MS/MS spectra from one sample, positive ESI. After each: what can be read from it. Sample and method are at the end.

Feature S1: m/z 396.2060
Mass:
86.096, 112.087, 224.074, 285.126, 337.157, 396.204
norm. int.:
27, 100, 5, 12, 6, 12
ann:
C5H12N+, C5H10N3+, C11H14NO2S+ loss of C7H16N4O, C13H21N2O3S+ loss of C5H9N3, C17H25N2O3S+ loss of CH5N3, C18H30N5O3S+ (precursor)
What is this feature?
Tentative composition C18H30N5O3S+. RT 141 s.
Possible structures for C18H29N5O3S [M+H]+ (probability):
  10% Cc1cccc(S(=O)(=O)NC(CCCN=C(N)N)C(=O)N2CCCCC2)c1
  7% Cc1ccc(S(=O)(=O)NC(CCCN=C(N)N)C(=O)N2CCCCC2)cc1
  83% not listed

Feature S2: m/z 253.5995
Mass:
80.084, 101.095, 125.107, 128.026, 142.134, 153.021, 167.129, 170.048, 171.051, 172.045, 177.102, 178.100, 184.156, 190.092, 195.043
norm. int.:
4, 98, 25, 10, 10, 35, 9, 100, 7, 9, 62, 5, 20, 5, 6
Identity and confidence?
Formula: undetermined. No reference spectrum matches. RT 205 s.

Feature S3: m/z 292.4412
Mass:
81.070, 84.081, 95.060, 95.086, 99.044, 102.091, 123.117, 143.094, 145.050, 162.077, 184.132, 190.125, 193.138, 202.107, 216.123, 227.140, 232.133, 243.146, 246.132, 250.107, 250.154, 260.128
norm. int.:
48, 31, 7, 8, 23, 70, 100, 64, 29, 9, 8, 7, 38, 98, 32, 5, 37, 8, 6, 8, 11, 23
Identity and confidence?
Fragments with one fitting formula: 84.081 C5H10N+, 81.070 C6H9+. Possible markers: 84.081 (lysine or pipecolate immonium). Formula: undetermined. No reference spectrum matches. RT 217 s.

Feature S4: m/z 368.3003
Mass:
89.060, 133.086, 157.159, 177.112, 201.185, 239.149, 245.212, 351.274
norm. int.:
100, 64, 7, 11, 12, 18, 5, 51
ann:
C4H9O2+, C6H13O3+, C10H21O+, C8H17O4+ loss of C10H25NO2, C12H25O2+ loss of C6H17NO4, C10H23O6+ loss of C8H19N, -, C18H39O6+ loss of NH3
What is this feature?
Tentatively 3,6,9,12,15-Pentaoxatricosan-1-ol, CCCCCCCCOCCOCCOCCOCCOCCO (C18H38O6, [M+NH4]+). Class: Organooxygen compounds. RT 266 s.
Possible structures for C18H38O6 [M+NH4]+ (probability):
  70% 3,6,9,12,15-Pentaoxatricosan-1-ol, CCCCCCCCOCCOCCOCCOCCOCCO
  30% not listed

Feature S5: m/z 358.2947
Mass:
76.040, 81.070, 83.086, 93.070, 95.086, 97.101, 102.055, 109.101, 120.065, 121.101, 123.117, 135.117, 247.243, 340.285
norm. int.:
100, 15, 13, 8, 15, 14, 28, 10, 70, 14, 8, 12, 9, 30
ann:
C2H6NO2+, C6H9+, C6H11+, C7H9+, C7H11+, C7H13+, C4H8NO2+, C8H13+, C4H10NO3+, C9H13+, C9H15+, C10H15+, C18H31+ loss of C2H9NO4, C20H38NO3+ loss of H2O
What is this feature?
Ion formula C20H40NO4+; adduct and structure open. Class: Carboxylic acids and derivatives. A better scan would help confirm this. RT 348 s.

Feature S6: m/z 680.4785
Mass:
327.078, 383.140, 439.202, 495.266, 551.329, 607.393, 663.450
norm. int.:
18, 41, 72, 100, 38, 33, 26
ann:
C18H16O4P+, C22H24O4P+, C26H32O4P+, C30H40O4P+ loss of C12H27N, C34H48O4P+ loss of C8H19N, C38H56O4P+ loss of C4H11N, -
Identity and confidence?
Likely Tris(2,4-di-tert-butylphenyl)phosphate, CC(C)(C)c1ccc(OP(=O)(Oc2ccc(C(C)(C)C)cc2C(C)(C)C)Oc2ccc(C(C)(C)C)cc2C(C)(C)C)c(C(C)(C)C)c1 (C42H63O4P, [M+NH4]+). Class: Organic phosphoric acids and derivatives. RT 348 s.
Possible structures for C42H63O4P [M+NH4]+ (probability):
  83% Tris(2,4-di-tert-butylphenyl)phosphate, CC(C)(C)c1ccc(OP(=O)(Oc2ccc(C(C)(C)C)cc2C(C)(C)C)Oc2ccc(C(C)(C)C)cc2C(C)(C)C)c(C(C)(C)C)c1
  17% not listed

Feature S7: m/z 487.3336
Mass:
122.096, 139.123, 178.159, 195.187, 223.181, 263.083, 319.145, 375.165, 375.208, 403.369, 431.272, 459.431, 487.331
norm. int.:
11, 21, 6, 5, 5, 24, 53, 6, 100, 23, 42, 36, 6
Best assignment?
Losses from the precursor: C4H8 to 431.272. Fragments with one fitting formula: 139.123 C8H15N2+, 122.096 C8H12N+. Formula: undetermined. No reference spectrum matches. RT 449 s.

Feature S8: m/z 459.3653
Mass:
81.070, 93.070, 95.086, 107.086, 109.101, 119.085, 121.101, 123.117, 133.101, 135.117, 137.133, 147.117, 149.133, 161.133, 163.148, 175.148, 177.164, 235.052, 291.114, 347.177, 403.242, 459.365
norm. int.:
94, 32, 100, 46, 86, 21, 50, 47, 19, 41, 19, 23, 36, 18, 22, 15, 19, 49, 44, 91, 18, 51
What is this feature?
Fragments with one fitting formula: 163.148 C12H19+, 161.133 C12H17+, 149.133 C11H17+, 147.117 C11H15+, 137.133 C10H17+, 135.117 C10H15+, 133.101 C10H13+, 123.117 C9H15+, 121.101 C9H13+, 119.085 C9H11+, 109.101 C8H13+, 107.086 C8H11+, 95.086 C7H11+, 93.070 C7H9+, 81.070 C6H9+. Formula: undetermined. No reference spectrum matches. RT 455 s.

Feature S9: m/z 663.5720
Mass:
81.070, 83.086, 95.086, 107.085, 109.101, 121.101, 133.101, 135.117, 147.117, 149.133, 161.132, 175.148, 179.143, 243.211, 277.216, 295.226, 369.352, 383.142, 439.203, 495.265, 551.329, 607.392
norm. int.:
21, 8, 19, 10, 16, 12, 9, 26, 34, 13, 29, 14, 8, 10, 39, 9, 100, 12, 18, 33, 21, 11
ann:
C6H9+, C6H11+, C7H11+, C8H11+, C8H13+, C9H13+, C10H13+, C10H15+, C11H15+, C11H17+, C12H17+, C13H19+, C12H19O+, C18H27+, C18H29O2+, C18H31O3+, C27H45+, -, -, -, -, -
Identity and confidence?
Likely formula C45H74O3 ([M+H]+, ion C45H75O3+). RT 532 s.
Possible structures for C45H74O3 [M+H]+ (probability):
  10% CCCCCCCc1ccc(CCCCCCC(=O)OC2CCC3(C)C(=CCC4C3CCC3(C)C(C(C)CCCC(C)C)CCC43)C2)o1
  5% CCCCCc1ccc(CCCCCCCCC(=O)OC2CCC3(C)C(=CCC4C3CCC3(C)C(C(C)CCCC(C)C)CCC43)C2)o1
  4% CCCCCc1oc(CCCCCCC(=O)OC2CCC3(C)C(=CCC4C3CCC3(C)C(C(C)CCCC(C)C)CCC43)C2)c(C)c1C
  81% not listed

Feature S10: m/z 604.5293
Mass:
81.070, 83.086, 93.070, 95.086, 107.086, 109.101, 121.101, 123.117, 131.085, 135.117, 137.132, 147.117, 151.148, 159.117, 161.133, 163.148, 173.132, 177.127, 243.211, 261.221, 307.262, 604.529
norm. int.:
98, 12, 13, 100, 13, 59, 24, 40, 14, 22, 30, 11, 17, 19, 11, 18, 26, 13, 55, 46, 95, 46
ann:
C6H9+, C6H11+, C7H9+, C7H11+, C8H11+, C8H13+, C9H13+, C9H15+, C10H11+, C10H15+, C10H17+, C11H15+, C11H19+, C12H15+, C12H17+, C12H19+, C13H17+, C12H17O+, C18H27+, C18H29O+, C20H35O2+, C38H70NO4+ (precursor)
Identity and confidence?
Likely formula C38H66O4 ([M+NH4]+, ion C38H70NO4+). Class: Fatty Acyls. RT 538 s.
Possible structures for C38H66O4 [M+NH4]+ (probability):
  5% CCC=CCC=CCC=CCCCCCCCC(=O)OC(C=CCCCCCCCC)CCCCCCCCC(=O)O
  4% CCCCCCC=CCC=CCCCCCCCC(=O)OC(C=CCC=CCCCCCC)CCCCCCC(=O)O
  4% CCCCCC=CCC=CCCCCCCCC(=O)OCCOC(=O)CCCCCCCC=CCC=CCCCCC
  4% CCCCCC(C=CC=CCCCCCCCC(=O)OC)C(C=CC=CCCCCCCCC(=O)OC)CCCCC (in silico)
  83% not listed

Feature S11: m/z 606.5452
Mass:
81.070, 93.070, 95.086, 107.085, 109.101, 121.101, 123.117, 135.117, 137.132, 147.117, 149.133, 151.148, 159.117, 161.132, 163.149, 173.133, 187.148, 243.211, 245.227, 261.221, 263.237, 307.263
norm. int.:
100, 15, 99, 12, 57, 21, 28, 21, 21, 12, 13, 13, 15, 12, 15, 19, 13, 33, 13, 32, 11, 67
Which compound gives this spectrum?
Ranked ion formulas (unconfirmed): C38H72NO4+, score 0.89. If right, neutral C38H68O4, [M+NH4]+. Under C38H72NO4+: assigned ions: 307.263 C20H35O2+, 263.237 C18H31O+, 261.221 C18H29O+, 245.227 C18H29+, 243.211 C18H27+, 187.148 C14H19+, 173.133 C13H17+, 163.149 C12H19+, 161.132 C12H17+, 159.117 C12H15+, 151.148 C11H19+, 149.133 C11H17+, 147.117 C11H15+, 137.132 C10H17+, 135.117 C10H15+, 123.117 C9H15+, 121.101 C9H13+, 109.101 C8H13+, 107.085 C8H11+, 95.086 C7H11+, 93.070 C7H9+, 81.070 C6H9+. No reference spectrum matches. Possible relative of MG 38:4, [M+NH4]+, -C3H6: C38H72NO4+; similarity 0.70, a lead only. RT 579 s.

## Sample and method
Source: Homo sapiens
Instrument: Q Exactive
Extract: methanol-water (1:1)
Clinical group: no disease reported
Material: tooth powder
Method: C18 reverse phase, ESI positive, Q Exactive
Data set: phase2 1000 teeth
